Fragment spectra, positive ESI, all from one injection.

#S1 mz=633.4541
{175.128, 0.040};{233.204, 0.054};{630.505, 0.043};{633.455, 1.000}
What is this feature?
The ion is C32H66NaO10+. This ion alone may not settle the call. tR 457 s.

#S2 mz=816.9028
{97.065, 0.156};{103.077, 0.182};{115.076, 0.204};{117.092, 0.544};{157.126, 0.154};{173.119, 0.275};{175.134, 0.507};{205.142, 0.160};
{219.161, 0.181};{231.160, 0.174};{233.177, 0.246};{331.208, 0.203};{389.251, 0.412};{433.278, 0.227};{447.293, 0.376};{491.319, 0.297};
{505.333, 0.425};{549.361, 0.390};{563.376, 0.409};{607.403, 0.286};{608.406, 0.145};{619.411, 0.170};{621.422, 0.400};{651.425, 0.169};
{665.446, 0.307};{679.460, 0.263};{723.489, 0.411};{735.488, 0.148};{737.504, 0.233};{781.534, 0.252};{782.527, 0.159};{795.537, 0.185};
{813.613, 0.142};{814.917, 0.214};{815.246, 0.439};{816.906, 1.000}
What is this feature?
By mass alone: 117.092 C6H13O2+, 115.076 C6H11O2+, 97.065 C6H9O+. tR 587 s.

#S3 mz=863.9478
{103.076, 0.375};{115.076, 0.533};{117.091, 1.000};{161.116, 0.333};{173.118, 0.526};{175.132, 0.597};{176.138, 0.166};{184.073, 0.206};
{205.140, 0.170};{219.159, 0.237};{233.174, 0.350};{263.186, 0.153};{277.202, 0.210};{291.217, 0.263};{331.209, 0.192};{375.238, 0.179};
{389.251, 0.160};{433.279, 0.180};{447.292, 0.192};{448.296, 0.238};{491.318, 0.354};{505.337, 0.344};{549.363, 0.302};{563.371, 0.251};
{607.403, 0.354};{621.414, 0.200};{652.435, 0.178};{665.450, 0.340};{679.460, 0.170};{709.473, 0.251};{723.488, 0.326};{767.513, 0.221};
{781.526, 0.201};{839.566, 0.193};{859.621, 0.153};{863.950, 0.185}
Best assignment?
By mass alone: 115.076 C6H11O2+, 103.076 C5H11O2+. tR 542 s.

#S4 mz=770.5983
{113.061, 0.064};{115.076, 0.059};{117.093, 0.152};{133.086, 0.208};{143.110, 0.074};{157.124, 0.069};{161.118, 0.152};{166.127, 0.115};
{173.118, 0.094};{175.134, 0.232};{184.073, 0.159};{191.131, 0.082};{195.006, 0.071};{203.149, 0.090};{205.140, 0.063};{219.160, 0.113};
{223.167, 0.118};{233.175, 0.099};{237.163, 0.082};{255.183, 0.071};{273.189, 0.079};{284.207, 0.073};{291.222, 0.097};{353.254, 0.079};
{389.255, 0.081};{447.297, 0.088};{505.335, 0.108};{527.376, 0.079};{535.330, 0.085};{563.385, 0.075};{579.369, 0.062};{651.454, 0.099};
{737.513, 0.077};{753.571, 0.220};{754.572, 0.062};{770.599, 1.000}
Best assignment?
Neutral losses: NH3 to 753.571. By mass alone: 113.061 C6H9O2+. tR 542 s.

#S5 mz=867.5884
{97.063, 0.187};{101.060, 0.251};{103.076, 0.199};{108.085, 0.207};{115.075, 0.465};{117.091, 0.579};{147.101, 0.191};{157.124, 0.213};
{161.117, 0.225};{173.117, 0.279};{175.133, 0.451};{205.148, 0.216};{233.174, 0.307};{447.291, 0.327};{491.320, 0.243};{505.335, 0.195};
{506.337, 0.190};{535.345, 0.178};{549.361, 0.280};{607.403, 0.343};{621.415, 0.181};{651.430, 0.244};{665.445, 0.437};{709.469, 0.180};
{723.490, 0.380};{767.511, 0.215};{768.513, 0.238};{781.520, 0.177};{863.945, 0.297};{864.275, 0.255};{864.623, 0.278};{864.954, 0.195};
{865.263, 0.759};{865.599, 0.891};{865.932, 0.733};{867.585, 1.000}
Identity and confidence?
By mass alone: 117.091 C6H13O2+, 101.060 C5H9O2+. tR 553 s.

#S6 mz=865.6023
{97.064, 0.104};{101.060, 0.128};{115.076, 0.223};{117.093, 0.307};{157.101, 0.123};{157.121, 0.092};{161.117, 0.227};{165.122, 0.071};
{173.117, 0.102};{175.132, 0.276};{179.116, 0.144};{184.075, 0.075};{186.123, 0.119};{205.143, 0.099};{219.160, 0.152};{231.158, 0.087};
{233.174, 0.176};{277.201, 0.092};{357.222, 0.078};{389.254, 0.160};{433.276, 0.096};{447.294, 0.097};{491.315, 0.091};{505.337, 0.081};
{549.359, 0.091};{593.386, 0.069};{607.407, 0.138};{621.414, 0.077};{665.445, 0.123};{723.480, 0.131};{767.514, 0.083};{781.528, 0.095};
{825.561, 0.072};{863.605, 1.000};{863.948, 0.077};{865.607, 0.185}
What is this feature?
By mass alone: 165.122 C6H17N2O3+, 157.101 C12H13+, 115.076 C6H11O2+, 101.060 C5H9O2+. tR 536 s.

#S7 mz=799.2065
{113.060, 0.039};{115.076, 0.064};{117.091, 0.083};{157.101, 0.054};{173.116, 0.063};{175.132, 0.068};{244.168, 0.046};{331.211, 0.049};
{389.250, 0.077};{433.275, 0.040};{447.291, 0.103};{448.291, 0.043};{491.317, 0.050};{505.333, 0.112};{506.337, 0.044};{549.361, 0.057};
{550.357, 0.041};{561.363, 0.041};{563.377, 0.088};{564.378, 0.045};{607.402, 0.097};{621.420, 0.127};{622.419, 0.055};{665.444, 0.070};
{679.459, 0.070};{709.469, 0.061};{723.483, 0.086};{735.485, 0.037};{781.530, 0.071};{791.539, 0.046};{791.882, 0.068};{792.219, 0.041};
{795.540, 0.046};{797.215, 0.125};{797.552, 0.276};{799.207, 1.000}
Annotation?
By mass alone: 157.101 C12H13+, 115.076 C6H11O2+, 113.060 C6H9O2+. tR 61 s.

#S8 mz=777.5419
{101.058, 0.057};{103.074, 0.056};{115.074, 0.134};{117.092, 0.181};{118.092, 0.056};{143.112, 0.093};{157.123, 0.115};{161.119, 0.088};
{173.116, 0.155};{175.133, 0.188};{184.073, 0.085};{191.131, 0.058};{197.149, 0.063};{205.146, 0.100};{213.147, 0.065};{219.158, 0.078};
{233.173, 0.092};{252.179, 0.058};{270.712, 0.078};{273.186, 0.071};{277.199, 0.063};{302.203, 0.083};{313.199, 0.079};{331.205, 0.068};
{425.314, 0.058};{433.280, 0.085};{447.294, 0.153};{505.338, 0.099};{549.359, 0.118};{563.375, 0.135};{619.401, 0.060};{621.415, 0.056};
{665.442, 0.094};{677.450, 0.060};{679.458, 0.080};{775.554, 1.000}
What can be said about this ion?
By mass alone: 157.123 C9H17O2+, 117.092 C6H13O2+. tR 542 s.

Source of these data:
Species: Cyanobacteria
Instrument: maXis
Title: Cyanobacteria Plate 32 33 34
Keywords: cyanobacterial extracts
